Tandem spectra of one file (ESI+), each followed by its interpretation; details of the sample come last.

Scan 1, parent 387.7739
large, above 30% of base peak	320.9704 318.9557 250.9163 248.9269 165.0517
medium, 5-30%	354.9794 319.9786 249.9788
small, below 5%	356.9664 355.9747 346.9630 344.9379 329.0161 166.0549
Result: Likely inorganic or metal-containing ion. Elutes at 8.9 min.

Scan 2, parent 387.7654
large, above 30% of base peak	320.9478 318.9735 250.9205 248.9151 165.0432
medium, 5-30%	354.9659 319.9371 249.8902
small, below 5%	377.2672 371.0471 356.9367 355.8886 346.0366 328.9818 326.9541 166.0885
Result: Likely inorganic or metal-containing ion. Elutes at 9.0 min.

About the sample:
Source: Fungi
Acquired on: amaZon X
Preparation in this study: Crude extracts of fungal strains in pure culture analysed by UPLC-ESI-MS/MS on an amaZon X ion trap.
Setting: root endosphere isolate
Material: crude extract of pure fungal culture
Method: UPLC-ESI-MS/MS, amaZon X
Data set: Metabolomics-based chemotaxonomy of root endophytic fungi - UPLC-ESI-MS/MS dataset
Keywords: Endophytes, Fungi
